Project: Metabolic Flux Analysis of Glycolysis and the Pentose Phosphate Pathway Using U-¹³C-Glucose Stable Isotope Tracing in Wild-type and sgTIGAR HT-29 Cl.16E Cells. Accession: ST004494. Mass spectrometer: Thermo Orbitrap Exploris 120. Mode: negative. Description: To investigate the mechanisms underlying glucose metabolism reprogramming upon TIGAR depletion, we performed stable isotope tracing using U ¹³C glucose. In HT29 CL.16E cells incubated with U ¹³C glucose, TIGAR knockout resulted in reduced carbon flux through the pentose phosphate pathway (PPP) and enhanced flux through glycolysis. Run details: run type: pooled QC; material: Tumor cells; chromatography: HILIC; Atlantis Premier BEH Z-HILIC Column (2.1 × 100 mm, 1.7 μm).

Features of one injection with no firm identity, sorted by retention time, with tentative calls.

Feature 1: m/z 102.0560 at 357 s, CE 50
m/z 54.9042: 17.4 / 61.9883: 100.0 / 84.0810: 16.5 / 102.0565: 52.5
Tentative composition C4H8NO2-. Some main peaks are unassigned, so the spectrum may be mixed.

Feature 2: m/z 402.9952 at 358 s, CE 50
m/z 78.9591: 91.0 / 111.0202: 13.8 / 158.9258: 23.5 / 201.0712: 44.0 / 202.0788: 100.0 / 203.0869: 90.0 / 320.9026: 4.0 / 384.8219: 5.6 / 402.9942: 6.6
Composition C9H13N2O12P2-; not identified further. Some main peaks are unassigned, so the spectrum may be mixed.

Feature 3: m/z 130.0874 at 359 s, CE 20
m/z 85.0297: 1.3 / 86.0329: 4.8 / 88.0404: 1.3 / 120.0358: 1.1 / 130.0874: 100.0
Ion C6H12NO2-, likely [M-H]- of C6H13NO2; structure open.

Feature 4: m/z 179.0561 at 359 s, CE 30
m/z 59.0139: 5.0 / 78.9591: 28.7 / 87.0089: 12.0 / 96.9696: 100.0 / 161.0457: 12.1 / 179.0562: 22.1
Composition C6H11O6-; not identified further. Some main peaks are unassigned, so the spectrum may be mixed. The spectrum may be mixed.

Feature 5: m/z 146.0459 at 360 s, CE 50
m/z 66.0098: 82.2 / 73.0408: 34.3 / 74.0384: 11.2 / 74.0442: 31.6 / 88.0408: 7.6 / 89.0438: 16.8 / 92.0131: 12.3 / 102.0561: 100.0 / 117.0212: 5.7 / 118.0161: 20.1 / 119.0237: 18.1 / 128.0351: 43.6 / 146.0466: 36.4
[M-H]- of C5H9NO4, probably glutamic acid, NC(CCC(=O)O)C(=O)O.

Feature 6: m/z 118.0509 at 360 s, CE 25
m/z 66.0099: 5.0 / 72.0092: 5.8 C2H2NO2- (C2H6O lost) / 74.0249: 100.0 C2H4NO2- glycinate / 90.0099: 17.0 / 118.0513: 45.9 C4H8NO3- precursor
[M-H]- of C4H9NO3, probably threonine, CC(O)C(N)C(=O)O. Likely class: Carboxylic acids and derivatives.
Structure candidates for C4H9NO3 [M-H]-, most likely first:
threonine, CC(O)C(N)C(=O)O, p=79%
1-amino-1,3-dihydroxybutan-2-one, CC(O)C(=O)C(N)O, p=4%
not listed, p=17%

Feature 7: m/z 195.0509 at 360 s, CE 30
m/z 59.0140: 17.7 C2H3O2- / 75.0089: 77.6 C2H3O3- / 78.9591: 8.3 / 89.0253: 10.8 C3H5O3- / 96.9697: 49.4 / 99.0093: 11.0 C4H3O3- (C2H8O4 lost) / 129.0198: 30.7 C5H5O4- (CH6O3 lost) / 167.8930: 7.0 / 173.8386: 7.3 / 176.8952: 16.2 / 195.0509: 100.0 C6H11O7- precursor
[M-H]- of C6H12O7; probably Gluconic acid, O=C(O)C(O)C(O)C(O)C(O)CO or a near isomer. Likely class: Organooxygen compounds. The spectrum may be mixed.
Structure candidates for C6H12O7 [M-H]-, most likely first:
Gluconic acid, O=C(O)C(O)C(O)C(O)C(O)CO, p=86%
not listed, p=14%

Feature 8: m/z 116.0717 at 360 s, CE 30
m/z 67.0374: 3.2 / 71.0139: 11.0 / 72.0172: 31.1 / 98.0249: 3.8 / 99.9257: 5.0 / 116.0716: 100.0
Ion C5H10NO2-, likely [M-H]- of C5H11NO2; structure open. The spectrum may be mixed.

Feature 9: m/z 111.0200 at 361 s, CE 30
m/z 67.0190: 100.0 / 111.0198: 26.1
Composition C4H3N2O2-; not identified further. A better scan would help confirm this. The spectrum may be mixed.

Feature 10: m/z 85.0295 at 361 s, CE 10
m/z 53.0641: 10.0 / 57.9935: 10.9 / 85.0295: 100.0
Tentative composition C4H5O2-. Possibly formed in the source. The spectrum may be mixed.

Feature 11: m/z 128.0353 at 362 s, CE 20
m/z 85.0300: 1.4 C4H5O2- (HNCO lost) / 91.9624: 1.3 / 128.0354: 100.0 C5H6NO3- precursor
Composition C5H6NO3-; not identified further. A better scan would help confirm this.

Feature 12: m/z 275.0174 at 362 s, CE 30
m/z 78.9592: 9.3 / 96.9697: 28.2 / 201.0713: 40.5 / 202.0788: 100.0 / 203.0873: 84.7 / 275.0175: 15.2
Composition C6H12O10P-; not identified further. Some main peaks are unassigned, so the spectrum may be mixed.

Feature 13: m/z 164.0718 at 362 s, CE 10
m/z 94.0306: 7.9 C5H4NO- (C4H6O lost) / 147.0456: 28.9 C9H7O2- (NH3 lost) / 164.0714: 100.0 C9H10NO2- precursor
Ion C9H10NO2-, likely [M-H]- of C9H11NO2; structure open. A better scan would help confirm this.

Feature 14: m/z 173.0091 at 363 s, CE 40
m/z 67.0191: 11.7 C4H3O- / 85.0296: 13.5 C4H5O2- (C2O4 lost) / 91.0911: 6.6 / 111.0090: 100.0 C5H3O3- (CH2O3 lost) / 140.1658: 6.1 / 154.9479: 99.2
Ion C6H5O6-, likely [M-H]- of C6H6O6; structure open.
Structure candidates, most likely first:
5-oxooxolane-2,3-dicarboxylic acid, O=C1CC(C(=O)O)C(C(=O)O)O1 as [M-H]-, p=6%
O=C1OC2C(O)C(=O)OC2C1O as [M-H]-, p=5%
3-(carboxymethyl)-4-oxooxetane-2-carboxylic acid, O=C(O)CC1C(=O)OC1C(=O)O as [M-H]-, p=4%
Citric acid, O=C(O)CC(O)(CC(=O)O)C(=O)O as [M-H-H2O]-, p=4%
not listed, p=81%

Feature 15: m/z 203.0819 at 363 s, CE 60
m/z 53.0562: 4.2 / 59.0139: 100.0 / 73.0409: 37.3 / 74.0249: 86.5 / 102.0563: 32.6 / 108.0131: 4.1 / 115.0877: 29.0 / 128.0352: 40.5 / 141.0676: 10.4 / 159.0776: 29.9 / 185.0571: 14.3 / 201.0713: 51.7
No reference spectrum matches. Formula: undetermined. Small ions: 115.0877 C5H11N2O-, 102.0563 C4H8NO2-, 74.0249 C2H4NO2-, 73.0409 C2H5N2O-, 59.0139 C2H3O2-. Often a marker: 74.0249 (glycinate); isomers are possible. The spectrum may be mixed.

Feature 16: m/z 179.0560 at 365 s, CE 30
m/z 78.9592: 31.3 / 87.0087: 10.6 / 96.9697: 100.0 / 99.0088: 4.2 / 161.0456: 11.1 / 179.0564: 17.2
Tentative composition C6H11O6-. Some main peaks are unassigned, so the spectrum may be mixed. The spectrum may be mixed.

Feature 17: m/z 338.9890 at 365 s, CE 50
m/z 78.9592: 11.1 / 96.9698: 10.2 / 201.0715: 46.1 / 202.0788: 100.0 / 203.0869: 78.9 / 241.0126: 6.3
Tentative composition C6H13O12P2-. Some main peaks are unassigned, so the spectrum may be mixed.

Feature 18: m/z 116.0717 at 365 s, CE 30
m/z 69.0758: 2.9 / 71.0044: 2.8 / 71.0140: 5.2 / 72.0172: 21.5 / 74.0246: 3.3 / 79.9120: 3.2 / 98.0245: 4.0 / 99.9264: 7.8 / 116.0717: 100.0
Ion C5H10NO2-, likely [M-H]- of C5H11NO2; structure open. The spectrum may be mixed.

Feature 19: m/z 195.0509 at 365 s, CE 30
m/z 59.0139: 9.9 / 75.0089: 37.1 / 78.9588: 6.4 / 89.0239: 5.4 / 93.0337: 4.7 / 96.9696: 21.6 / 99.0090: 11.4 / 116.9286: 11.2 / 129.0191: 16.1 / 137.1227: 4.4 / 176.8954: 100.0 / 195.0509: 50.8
Composition C6H11O7-; not identified further. A better scan would help confirm this. The spectrum may be mixed.

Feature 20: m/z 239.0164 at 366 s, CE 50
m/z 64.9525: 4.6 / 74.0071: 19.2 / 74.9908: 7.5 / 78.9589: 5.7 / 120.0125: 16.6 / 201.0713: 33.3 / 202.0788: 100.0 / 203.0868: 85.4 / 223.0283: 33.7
Composition C6H11N2O4S2-; not identified further. Some main peaks are unassigned, so the spectrum may be mixed.

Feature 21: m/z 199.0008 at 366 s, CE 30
m/z 78.9591: 89.1 O3P- / 96.9696: 100.0 H2O4P- / 101.0741: 5.6 / 173.1165: 6.5
Tentative composition C4H8O7P-.
Structure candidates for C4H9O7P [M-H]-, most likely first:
Erythrose 4-phosphate, O=CC(O)C(O)COP(=O)(O)O, p=30%
not listed, p=70%

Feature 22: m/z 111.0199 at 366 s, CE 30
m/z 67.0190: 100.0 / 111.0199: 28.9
Ion C4H3N2O2-, likely [M-H]- of C4H4N2O2; structure open. The spectrum may be mixed.

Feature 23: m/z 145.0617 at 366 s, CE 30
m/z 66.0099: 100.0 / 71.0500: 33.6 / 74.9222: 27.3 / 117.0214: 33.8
Composition C5H9N2O3-; not identified further. A better scan would help confirm this. The spectrum may be mixed.

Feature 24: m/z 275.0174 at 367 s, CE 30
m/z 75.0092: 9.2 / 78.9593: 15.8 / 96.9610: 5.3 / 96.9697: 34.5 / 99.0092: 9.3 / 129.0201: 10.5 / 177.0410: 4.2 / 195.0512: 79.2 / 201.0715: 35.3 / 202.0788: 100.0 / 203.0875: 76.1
Composition C6H12O10P-; not identified further. Some main peaks are unassigned, so the spectrum may be mixed. The spectrum may be mixed.

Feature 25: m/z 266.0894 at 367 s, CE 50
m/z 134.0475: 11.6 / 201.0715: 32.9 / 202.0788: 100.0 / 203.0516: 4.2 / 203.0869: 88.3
Tentative composition C10H12N5O4-. Some main peaks are unassigned, so the spectrum may be mixed.
